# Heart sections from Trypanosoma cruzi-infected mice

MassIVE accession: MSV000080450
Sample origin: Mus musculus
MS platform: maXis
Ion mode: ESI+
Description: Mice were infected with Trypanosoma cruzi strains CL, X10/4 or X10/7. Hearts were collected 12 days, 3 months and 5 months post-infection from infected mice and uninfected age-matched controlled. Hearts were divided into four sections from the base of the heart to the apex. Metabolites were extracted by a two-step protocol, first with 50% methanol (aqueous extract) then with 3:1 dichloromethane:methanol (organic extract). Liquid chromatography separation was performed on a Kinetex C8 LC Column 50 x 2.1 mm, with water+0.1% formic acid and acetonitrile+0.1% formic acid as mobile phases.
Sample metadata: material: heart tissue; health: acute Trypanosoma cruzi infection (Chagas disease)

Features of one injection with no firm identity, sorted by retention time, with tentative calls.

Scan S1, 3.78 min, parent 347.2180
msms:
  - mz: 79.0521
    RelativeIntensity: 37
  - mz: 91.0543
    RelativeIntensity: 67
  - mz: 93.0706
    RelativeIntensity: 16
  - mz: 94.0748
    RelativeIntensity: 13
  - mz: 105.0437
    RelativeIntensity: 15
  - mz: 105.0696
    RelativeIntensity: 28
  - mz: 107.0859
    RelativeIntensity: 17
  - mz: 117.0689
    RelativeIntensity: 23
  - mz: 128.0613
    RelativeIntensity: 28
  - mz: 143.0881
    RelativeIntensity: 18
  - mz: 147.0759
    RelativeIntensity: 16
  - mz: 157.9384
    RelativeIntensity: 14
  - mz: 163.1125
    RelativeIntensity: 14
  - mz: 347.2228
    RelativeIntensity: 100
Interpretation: The ion is C21H31O4+. This scan alone may not settle the call.

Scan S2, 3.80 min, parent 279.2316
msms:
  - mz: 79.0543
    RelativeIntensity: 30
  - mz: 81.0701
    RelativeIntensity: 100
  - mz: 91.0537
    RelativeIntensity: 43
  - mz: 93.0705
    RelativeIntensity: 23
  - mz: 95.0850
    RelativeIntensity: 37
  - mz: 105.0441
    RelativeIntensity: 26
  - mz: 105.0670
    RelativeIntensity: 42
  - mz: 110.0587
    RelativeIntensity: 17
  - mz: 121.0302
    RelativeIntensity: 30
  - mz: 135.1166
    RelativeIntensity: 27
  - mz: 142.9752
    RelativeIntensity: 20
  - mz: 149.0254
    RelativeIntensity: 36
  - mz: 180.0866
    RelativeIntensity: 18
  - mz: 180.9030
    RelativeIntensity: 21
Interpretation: The ion is C18H31O2+. Some main peaks are unassigned, so the spectrum may be mixed.

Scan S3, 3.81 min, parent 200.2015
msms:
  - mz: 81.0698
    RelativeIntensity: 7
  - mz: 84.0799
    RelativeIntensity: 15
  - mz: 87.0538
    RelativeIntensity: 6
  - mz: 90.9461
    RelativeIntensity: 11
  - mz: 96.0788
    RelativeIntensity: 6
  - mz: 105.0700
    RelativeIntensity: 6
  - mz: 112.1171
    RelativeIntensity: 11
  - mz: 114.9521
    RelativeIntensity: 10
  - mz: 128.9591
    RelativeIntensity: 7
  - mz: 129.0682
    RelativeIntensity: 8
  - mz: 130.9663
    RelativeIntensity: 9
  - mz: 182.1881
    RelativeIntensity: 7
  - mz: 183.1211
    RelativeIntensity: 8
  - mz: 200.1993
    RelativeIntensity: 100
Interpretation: Ion formula probably C12H26NO+.

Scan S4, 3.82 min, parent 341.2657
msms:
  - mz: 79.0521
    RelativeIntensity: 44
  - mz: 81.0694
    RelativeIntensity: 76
    assignment: "C6H9+"
  - mz: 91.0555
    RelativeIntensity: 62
    assignment: "C7H7+"
  - mz: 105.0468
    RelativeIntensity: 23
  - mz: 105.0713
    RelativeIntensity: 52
    assignment: "C8H9+"
  - mz: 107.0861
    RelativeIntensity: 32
    assignment: "C8H11+"
  - mz: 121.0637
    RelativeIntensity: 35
    assignment: "C8H9O+"
  - mz: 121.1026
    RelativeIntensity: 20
    assignment: "C9H13+"
  - mz: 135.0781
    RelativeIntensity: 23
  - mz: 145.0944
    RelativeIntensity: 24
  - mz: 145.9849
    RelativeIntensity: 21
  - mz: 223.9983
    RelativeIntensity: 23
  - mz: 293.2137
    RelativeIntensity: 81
    assignment: "C18H29O3+"
  - mz: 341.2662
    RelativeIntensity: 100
    assignment: "precursor"
Interpretation: Ion formula probably C20H37O4+. This ion alone may not settle the call. (p = 0.66)

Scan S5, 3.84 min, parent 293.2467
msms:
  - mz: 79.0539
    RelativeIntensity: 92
    assignment: "C6H7+"
  - mz: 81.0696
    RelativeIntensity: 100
    assignment: "C6H9+"
  - mz: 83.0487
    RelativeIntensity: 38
    assignment: "C5H7O+"
  - mz: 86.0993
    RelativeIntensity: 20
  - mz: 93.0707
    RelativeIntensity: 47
    assignment: "C7H9+"
  - mz: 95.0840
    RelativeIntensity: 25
    assignment: "C7H11+"
  - mz: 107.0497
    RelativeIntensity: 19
    assignment: "C7H7O+"
  - mz: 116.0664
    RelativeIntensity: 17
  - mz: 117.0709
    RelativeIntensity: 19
    assignment: "C9H9+"
  - mz: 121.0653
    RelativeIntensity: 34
    assignment: "C8H9O+"
  - mz: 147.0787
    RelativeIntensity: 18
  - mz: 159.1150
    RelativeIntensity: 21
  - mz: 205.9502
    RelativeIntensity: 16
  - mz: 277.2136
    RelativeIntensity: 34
    assignment: "C18H29O2+"
Interpretation: Tentatively the lipid FA 19:3 (C19H32O2, [M+H]+). (p = 0.56)

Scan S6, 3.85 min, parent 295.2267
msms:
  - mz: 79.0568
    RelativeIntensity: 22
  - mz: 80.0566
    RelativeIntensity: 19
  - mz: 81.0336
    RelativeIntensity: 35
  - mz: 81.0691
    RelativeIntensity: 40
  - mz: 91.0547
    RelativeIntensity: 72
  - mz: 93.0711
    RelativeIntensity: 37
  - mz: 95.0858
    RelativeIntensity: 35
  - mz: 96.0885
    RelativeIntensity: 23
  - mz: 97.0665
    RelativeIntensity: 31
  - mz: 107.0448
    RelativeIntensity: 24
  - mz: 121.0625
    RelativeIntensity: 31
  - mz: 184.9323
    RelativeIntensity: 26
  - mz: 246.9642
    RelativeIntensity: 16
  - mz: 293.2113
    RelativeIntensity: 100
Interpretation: Ion formula probably C18H31O3+.

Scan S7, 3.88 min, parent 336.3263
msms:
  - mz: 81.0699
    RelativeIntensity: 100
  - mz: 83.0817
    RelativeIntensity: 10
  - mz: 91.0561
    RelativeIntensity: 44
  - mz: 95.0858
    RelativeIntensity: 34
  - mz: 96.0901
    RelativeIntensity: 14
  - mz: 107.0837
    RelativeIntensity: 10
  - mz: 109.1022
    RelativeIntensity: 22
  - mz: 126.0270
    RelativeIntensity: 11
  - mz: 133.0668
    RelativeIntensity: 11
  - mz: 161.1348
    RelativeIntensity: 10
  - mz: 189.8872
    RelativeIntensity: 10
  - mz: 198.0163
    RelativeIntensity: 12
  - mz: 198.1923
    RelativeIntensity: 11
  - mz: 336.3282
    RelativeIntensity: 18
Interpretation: Candidate ion formulas, none certain: C22H42NO+ (score 0.57, explains 39%). If right, neutral C22H41NO, [M+H]+. Assuming C22H42NO+: fragment formulas: 109.1022 C8H13+, 95.0858 C7H11+, 91.0561 C7H7+, 81.0699 C6H9+. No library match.

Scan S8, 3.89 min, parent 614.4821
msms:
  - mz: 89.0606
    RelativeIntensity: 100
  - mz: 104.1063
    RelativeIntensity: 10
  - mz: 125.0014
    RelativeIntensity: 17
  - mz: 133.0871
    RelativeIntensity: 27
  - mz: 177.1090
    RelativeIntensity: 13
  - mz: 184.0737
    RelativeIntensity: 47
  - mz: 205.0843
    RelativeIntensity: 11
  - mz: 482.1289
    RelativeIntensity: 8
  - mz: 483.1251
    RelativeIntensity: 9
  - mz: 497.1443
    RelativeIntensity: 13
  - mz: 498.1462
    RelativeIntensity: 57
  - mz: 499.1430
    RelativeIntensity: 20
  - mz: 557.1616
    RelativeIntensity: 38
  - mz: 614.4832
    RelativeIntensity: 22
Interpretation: By mass alone: 104.1063 C5H14NO+, 89.0606 C4H9O2+. No formula scored well. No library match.

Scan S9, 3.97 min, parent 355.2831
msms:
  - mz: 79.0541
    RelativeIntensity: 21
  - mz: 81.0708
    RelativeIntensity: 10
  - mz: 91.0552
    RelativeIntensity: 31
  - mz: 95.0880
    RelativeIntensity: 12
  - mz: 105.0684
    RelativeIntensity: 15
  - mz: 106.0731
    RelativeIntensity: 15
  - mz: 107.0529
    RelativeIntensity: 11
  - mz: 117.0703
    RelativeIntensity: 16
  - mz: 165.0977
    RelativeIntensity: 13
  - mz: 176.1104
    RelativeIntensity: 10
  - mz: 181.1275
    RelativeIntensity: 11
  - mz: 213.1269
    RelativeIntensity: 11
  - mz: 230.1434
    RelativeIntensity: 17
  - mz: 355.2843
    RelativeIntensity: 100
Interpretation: By mass alone: 81.0708 C6H9+. No formula scored well. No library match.

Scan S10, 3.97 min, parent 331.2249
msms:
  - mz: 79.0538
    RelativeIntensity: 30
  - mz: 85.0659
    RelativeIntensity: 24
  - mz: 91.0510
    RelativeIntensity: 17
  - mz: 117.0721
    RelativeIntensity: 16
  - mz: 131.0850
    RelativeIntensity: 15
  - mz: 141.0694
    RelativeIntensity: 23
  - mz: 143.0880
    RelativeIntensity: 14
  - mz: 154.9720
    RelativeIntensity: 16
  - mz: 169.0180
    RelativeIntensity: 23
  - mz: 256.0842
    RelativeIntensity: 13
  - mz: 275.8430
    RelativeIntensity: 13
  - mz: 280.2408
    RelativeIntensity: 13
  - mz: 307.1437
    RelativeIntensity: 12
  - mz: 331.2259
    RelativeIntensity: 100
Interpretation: Ion formula probably C21H31O3+. This scan alone may not settle the call. Some main peaks are unassigned, so the spectrum may be mixed.

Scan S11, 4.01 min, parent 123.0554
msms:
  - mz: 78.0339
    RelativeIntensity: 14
    assignment: "C5H4N+"
  - mz: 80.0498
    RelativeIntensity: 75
    assignment: "C5H6N+"
  - mz: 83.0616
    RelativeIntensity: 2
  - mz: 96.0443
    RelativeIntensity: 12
    assignment: "C5H6NO+"
  - mz: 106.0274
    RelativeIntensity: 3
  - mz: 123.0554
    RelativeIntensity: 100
    assignment: "precursor"
Interpretation: Likely Nicotinamide, NC(=O)c1cccnc1 (C6H6N2O, [M+H]+). (p = 0.90).
Chance of each structure for C6H6N2O [M+H]+: Nicotinamide, NC(=O)c1cccnc1: 0.90 | something else: 0.10

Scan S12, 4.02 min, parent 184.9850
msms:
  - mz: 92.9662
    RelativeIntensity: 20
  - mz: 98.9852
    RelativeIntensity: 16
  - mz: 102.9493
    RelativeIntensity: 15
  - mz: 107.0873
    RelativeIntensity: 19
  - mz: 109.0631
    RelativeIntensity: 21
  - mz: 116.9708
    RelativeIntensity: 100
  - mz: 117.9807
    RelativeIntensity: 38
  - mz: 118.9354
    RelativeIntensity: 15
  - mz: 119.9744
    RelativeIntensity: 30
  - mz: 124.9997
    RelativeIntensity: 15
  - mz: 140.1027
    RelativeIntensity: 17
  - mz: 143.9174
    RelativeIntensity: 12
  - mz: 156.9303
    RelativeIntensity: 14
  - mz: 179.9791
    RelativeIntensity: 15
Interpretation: Likely inorganic or metal-containing ion. This scan alone may not settle the call. (p = 0.78)

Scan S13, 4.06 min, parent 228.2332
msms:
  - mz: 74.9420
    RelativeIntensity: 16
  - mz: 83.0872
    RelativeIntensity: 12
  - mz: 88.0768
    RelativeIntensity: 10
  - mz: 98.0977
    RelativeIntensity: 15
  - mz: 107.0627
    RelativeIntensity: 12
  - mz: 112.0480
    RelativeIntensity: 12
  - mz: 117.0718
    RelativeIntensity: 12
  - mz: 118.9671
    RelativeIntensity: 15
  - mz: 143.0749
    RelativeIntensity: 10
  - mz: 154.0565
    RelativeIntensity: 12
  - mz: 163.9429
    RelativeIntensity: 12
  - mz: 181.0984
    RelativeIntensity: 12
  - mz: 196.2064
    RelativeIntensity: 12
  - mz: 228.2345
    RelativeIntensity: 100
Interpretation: Ion formula probably C14H30NO+. This scan alone may not settle the call.

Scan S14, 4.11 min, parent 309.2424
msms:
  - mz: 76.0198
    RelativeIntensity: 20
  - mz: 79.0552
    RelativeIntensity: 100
    assignment: "C6H7+"
  - mz: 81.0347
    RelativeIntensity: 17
    assignment: "C5H5O+"
  - mz: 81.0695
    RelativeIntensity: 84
    assignment: "C6H9+"
  - mz: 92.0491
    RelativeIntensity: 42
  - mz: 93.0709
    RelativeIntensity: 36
    assignment: "C7H9+"
  - mz: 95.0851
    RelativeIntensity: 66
    assignment: "C7H11+"
  - mz: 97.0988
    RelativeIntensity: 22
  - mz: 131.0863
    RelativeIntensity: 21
    assignment: "C10H11+"
  - mz: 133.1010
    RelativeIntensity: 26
    assignment: "C10H13+"
  - mz: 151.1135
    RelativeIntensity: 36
    assignment: "C10H15O+"
  - mz: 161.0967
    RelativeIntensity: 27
    assignment: "C11H13O+"
  - mz: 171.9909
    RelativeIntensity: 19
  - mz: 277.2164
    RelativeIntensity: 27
    assignment: "C18H29O2+"
Interpretation: Ion formula probably C19H33O3+. (p = 0.55)

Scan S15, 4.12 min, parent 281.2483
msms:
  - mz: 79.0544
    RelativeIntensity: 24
    assignment: "C6H7+"
  - mz: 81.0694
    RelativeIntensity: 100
    assignment: "C6H9+"
  - mz: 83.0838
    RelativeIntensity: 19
    assignment: "C6H11+"
  - mz: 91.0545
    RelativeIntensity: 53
    assignment: "C7H7+"
  - mz: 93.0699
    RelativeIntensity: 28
    assignment: "C7H9+"
  - mz: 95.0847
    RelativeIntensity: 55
    assignment: "C7H11+"
  - mz: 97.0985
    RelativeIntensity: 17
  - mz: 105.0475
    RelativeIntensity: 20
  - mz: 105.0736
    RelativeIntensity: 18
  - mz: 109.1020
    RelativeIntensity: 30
    assignment: "C8H13+"
  - mz: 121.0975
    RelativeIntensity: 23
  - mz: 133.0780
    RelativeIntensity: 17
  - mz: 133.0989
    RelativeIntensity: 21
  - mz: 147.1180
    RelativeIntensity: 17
    assignment: "C11H15+"
Interpretation: Tentatively the lipid FA 18:1;O (C18H34O3, [M+H-H2O]+). (p = 0.53)

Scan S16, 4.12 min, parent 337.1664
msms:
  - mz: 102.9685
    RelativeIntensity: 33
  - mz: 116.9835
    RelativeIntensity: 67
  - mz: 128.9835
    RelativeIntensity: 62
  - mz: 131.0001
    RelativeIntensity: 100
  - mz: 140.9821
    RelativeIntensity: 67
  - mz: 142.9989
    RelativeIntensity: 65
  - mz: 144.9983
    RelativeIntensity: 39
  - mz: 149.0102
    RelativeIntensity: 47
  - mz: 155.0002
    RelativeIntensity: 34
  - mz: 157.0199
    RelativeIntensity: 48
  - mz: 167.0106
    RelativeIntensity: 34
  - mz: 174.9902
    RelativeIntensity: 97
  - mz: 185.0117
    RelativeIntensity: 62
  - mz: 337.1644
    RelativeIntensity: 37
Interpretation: Likely metal adduct ion. This scan alone may not settle the call. (p = 0.54)

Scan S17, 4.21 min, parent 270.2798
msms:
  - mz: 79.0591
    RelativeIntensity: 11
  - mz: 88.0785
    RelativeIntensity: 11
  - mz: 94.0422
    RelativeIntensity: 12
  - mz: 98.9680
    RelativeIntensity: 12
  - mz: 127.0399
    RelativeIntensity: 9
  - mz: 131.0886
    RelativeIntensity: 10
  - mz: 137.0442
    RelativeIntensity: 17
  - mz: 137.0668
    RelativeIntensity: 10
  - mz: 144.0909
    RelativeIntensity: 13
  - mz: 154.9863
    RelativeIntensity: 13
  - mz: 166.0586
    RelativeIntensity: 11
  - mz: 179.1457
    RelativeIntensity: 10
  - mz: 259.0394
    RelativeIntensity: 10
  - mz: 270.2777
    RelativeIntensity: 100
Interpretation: Ion formula probably C17H36NO+. This scan alone may not settle the call. Some main peaks are unassigned, so the spectrum may be mixed.

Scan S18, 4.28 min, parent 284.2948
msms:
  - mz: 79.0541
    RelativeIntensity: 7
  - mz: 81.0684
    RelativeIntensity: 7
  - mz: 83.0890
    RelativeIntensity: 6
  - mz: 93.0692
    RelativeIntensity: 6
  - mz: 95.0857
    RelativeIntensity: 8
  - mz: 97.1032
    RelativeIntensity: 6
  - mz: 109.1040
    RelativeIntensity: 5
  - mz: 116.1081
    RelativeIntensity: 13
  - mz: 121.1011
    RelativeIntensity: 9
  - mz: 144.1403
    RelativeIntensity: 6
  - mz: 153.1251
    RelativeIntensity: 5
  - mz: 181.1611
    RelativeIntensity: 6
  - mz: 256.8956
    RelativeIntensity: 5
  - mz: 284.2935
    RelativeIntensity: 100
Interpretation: Ion formula probably C18H38NO+.

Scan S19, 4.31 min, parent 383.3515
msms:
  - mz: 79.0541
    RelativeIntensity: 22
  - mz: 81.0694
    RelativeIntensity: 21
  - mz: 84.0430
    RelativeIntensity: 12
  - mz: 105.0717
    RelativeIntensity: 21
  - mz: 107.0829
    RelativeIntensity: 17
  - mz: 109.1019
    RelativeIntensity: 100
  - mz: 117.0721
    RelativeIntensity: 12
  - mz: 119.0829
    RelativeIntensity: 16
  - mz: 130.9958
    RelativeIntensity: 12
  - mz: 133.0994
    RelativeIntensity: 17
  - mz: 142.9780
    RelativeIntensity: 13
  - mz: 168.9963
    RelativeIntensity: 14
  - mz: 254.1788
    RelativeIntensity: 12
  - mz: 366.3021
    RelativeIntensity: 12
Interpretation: Ion formula probably C24H47O3+. Some main peaks are unassigned, so the spectrum may be mixed.

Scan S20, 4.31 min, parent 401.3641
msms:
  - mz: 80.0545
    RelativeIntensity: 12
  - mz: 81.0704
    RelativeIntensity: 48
    assignment: "C6H9+"
  - mz: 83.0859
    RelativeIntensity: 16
    assignment: "C6H11+"
  - mz: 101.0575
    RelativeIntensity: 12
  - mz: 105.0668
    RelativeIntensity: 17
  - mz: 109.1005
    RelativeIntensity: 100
    assignment: "C8H13+"
  - mz: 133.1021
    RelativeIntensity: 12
    assignment: "C10H13+"
  - mz: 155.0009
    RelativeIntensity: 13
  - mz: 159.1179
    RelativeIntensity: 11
    assignment: "C12H15+"
  - mz: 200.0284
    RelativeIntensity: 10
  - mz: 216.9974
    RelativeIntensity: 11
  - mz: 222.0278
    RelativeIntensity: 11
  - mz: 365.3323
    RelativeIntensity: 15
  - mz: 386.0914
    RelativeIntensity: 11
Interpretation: Ion formula probably C24H49O4+. (p = 0.51).
Chance of each structure for C24H48O4 [M+H]+: tetracos-5-ene-1,2,3,4-tetrol, CCCCCCCCCCCCCCCCCCC=CC(O)C(O)C(O)CO: 0.04 | 6-hydroxyhexyl 12-hydroxyoctadecanoate, CCCCCCC(O)CCCCCCCCCCC(=O)OCCCCCCO: 0.04 | 1-O-(2R-hydroxy-4Z-heicosenyl)-glycerol, CCCCCCCCCCCCCCCCC=CCC(O)COCC(O)CO: 0.04 | 1-O-(2R-methoxy-4Z-eicosenyl)-glycerol, CCCCCCCCCCCCCCCC=CCC(COCC(O)CO)OC: 0.03 | something else: 0.85

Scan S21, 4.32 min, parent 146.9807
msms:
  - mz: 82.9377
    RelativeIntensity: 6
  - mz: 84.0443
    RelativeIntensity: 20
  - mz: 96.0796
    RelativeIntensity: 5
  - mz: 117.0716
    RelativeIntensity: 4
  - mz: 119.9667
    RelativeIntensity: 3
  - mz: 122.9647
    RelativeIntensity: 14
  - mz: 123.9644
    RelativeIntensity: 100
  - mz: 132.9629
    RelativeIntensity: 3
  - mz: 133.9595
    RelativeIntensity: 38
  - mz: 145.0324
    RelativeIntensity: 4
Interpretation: Likely inorganic or metal-containing ion. (p = 0.80)

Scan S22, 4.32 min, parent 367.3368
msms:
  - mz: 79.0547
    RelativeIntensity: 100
    assignment: "C6H7+"
  - mz: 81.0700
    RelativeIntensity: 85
    assignment: "C6H9+"
  - mz: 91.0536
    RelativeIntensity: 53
    assignment: "C7H7+"
  - mz: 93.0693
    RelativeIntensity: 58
    assignment: "C7H9+"
  - mz: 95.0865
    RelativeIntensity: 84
    assignment: "C7H11+"
  - mz: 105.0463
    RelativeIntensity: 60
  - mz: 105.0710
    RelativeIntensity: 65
    assignment: "C8H9+"
  - mz: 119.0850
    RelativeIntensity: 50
    assignment: "C9H11+"
  - mz: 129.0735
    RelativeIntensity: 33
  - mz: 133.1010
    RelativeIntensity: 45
    assignment: "C10H13+"
  - mz: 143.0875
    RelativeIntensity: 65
    assignment: "C11H11+"
  - mz: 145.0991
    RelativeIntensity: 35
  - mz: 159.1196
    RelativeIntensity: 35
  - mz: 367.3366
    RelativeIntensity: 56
    assignment: "precursor"
Interpretation: Ion formula probably C27H43+. (p = 0.64)

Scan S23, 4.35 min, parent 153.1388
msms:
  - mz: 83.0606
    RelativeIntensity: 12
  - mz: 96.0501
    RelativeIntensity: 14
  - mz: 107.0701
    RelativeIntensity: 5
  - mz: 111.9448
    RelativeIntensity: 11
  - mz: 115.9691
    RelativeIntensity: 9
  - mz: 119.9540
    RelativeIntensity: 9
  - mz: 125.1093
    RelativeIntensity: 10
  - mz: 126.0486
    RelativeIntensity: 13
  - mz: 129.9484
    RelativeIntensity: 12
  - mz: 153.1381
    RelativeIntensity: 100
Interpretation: Ion formula probably C9H17N2+.

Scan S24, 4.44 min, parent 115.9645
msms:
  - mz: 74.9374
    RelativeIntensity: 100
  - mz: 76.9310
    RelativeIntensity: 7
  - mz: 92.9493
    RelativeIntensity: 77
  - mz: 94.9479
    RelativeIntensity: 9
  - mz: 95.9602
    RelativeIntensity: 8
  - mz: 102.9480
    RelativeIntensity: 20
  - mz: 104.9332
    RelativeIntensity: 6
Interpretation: Likely inorganic or metal-containing ion. (p = 0.80)

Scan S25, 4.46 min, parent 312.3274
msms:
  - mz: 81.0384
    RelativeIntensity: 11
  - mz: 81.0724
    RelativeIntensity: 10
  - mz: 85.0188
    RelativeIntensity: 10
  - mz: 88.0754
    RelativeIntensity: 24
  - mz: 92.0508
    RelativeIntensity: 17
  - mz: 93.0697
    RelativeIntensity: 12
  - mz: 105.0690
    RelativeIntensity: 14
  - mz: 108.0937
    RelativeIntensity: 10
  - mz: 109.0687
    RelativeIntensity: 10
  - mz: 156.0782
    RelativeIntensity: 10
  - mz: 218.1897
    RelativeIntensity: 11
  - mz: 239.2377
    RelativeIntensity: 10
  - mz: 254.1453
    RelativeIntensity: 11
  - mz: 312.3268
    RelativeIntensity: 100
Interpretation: Ion formula probably C20H42NO+. This scan alone may not settle the call.

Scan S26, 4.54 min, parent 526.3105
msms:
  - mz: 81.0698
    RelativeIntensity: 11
    assignment: "C6H9+"
  - mz: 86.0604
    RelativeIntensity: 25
    assignment: "C4H8NO+"
  - mz: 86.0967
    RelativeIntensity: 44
    assignment: "C5H12N+"
  - mz: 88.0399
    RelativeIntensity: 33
    assignment: "C3H6NO2+"
  - mz: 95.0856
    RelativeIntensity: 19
    assignment: "C7H11+"
  - mz: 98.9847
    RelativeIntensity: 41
    assignment: "H4O4P+"
  - mz: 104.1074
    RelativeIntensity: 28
    assignment: "C5H14NO+"
  - mz: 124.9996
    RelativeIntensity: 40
    assignment: "C2H6O4P+"
  - mz: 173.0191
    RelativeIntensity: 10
    assignment: "C3H10O6P+"
  - mz: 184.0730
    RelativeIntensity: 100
    assignment: "C5H15NO4P+"
  - mz: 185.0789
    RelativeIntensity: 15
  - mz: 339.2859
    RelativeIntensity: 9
    assignment: "C21H39O3+"
  - mz: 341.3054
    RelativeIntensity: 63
    assignment: "C21H41O3+"
  - mz: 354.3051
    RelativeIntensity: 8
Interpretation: Likely the lipid LPS 18:0 (C24H48NO9P, [M+H]+). (p = 0.80)

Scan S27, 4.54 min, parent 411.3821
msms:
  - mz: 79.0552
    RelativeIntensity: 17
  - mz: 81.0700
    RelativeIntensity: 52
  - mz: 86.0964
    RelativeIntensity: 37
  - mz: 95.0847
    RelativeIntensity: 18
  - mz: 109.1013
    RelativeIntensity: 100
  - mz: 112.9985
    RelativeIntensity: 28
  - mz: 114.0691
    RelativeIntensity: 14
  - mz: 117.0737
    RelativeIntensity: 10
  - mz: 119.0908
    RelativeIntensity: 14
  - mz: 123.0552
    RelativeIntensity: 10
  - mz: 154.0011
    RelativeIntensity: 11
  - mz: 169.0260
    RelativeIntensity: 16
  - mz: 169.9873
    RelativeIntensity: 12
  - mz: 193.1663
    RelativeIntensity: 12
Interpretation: By mass alone: 86.0964 C5H12N+, 79.0552 C6H7+. No formula scored well. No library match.

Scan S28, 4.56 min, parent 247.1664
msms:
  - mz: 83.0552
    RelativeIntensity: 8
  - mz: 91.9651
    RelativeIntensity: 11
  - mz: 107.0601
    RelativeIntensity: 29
    assignment: "C6H7N2+"
  - mz: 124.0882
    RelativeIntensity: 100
    assignment: "C6H10N3+"
  - mz: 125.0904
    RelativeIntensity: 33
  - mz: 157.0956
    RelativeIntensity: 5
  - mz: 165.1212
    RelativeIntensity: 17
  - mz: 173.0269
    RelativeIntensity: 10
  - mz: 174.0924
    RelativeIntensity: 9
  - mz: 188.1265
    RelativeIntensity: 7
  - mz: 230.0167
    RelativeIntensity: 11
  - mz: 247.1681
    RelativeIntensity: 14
    assignment: "precursor"
Interpretation: The ion is C12H19N6+. This scan alone may not settle the call. (p = 0.91)

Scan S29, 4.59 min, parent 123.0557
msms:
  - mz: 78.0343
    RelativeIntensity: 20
    assignment: "C5H4N+"
  - mz: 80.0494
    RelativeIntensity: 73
    assignment: "C5H6N+"
  - mz: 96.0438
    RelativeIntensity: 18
    assignment: "C5H6NO+"
  - mz: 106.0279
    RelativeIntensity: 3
    assignment: "C6H4NO+"
  - mz: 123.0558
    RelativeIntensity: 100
    assignment: "precursor"
Interpretation: Likely Nicotinamide, NC(=O)c1cccnc1 (C6H6N2O, [M+H]+). (p = 0.89).
Chance of each structure for C6H6N2O [M+H]+: Nicotinamide, NC(=O)c1cccnc1: 0.89 | something else: 0.11
